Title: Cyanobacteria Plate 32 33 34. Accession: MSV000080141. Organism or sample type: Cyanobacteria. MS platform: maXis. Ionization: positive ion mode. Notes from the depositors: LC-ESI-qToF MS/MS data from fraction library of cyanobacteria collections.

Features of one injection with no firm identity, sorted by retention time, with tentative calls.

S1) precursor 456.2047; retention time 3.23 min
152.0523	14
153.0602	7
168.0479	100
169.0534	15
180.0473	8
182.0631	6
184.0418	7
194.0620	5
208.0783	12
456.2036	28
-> Candidate ion formulas, none certain: C22H34NO7S+ (score 0.69, explains 100%). If right, neutral C22H33NO7S, [M+H]+. If C22H34NO7S+: peaks explained: 208.0783 C11H14NOS+, 194.0620 C10H12NOS+, 184.0418 C8H10NO2S+, 182.0631 C9H12NOS+, 180.0473 C9H10NOS+, 168.0479 C8H10NOS+.

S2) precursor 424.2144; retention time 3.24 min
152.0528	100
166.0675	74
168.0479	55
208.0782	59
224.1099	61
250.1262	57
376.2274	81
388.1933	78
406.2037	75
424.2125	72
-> Precursor loses H2O to 406.2037, 2 H2O to 388.1933.

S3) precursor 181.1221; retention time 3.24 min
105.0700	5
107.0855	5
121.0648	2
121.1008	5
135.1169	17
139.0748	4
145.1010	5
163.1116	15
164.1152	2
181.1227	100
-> Likely Dihydroactinidiolide, CC1(C)CCCC2(C)OC(=O)C=C12 (C11H16O2, [M+H]+). Likely class: Benzofurans. Confidence 0.81.
Fragment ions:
105.0700 C8H9+ (C3H8O2 lost)
107.0855 C8H11+ (C3H6O2 lost)
121.0648 C8H9O+ (C3H8O lost)
121.1008 C9H13+ (C2H4O2 lost)
135.1169 C10H15+ (CH2O2 lost)
139.0748 C8H11O2+ (C3H6 lost)
145.1010 C11H13+ (2 H2O lost)
163.1116 C11H15O+ (H2O lost)
181.1227 precursor
Ranked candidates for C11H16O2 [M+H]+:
Dihydroactinidiolide, CC1(C)CCCC2(C)OC(=O)C=C12 81%
not listed 19%

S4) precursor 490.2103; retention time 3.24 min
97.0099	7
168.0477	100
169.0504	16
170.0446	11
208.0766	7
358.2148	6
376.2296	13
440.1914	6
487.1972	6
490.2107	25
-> Candidate ion formulas, none certain: C22H36NO9S+ (score 0.14, explains 88%).

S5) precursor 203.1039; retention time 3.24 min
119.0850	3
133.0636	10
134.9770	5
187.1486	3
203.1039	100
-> Best ion formula, uncertain: C11H16NaO2+. A better scan would help confirm this.

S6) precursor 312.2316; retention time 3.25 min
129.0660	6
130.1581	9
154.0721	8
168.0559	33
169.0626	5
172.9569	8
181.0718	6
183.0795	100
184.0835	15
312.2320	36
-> Candidate ion formulas, none certain: C21H30NO+ (score 0.80, explains 47%). If right, neutral C21H29NO, [M+H]+. If C21H30NO+: assigned ions: 183.0795 C13H11O+, 130.1581 C8H20N+.

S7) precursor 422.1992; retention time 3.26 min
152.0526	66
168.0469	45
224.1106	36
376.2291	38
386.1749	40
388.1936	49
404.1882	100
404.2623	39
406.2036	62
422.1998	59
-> Candidate ion formulas, none certain: C22H32NO5S+ (score 0.43, explains 80%). Precursor loses H2O to 404.1882.

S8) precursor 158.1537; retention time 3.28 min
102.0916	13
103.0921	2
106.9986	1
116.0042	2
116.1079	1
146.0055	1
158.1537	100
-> Ion C9H20NO+, likely [M+H]+ of C9H19NO; structure open. A better scan would help confirm this. Confidence 0.83.
Fragment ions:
102.0916 C5H12NO+ (C4H8 lost)
116.1079 C6H14NO+ (C3H6 lost)
158.1537 precursor

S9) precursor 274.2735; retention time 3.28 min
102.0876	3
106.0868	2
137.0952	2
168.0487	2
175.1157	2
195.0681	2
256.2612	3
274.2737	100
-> Best ion formula, uncertain: C16H36NO2+.

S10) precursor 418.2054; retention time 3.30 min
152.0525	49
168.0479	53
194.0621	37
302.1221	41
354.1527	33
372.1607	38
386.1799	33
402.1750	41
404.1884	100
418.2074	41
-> Candidate ion formulas, none certain: C23H32NO4S+ (score 0.51, explains 88%). If right, neutral C23H31NO4S, [M+H]+. If C23H32NO4S+: fragments: 404.1884 C22H30NO4S+, 402.1750 C22H28NO4S+, 386.1799 C22H28NO3S+, 372.1607 C21H26NO3S+, 354.1527 C21H24NO2S+, 302.1221 C17H20NO2S+, 194.0621 C10H12NOS+, 168.0479 C8H10NOS+. Precursor loses CH4O to 386.1799.

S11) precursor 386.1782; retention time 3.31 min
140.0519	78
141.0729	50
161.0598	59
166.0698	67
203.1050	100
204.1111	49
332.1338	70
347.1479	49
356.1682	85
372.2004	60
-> Best ion formula, uncertain: C22H28NO3S+. Another ion of the same compound would help confirm this.

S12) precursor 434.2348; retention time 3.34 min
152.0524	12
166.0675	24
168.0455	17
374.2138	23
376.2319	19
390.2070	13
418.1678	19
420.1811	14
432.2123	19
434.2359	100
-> Best ion formula, uncertain: C24H33FNO5+.

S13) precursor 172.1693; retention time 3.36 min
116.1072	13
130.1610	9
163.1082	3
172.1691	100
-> Ion C10H22NO+, likely [M+H]+ of C10H21NO; structure open. Likely class: Carboxylic acids and derivatives. A better scan would help confirm this. Confidence 0.93.
Fragment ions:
116.1072 C6H14NO+ (C4H8 lost)
172.1691 precursor
Ranked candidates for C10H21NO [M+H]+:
N,N-Dibutylacetamide, CCCCN(CCCC)C(C)=O 35%
not listed 65%

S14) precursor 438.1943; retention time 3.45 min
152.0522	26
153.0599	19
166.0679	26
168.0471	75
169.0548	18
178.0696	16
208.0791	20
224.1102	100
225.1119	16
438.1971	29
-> Candidate ion formulas, none certain: C22H32NO6S+ (score 0.49, explains 92%).

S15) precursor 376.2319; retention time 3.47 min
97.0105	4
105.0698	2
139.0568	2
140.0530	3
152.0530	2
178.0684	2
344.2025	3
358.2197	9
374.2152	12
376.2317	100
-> Ion C22H34NO2S+, likely [M+H]+ of C22H33NO2S; structure open. A better scan would help confirm this. Confidence 0.73.
Fragment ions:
97.0105 C5H5S+
105.0698 C8H9+
139.0568 C8H11S+
344.2025 C21H30NOS+ (CH4O lost)
358.2197 C22H32NOS+ (H2O lost)
376.2317 precursor
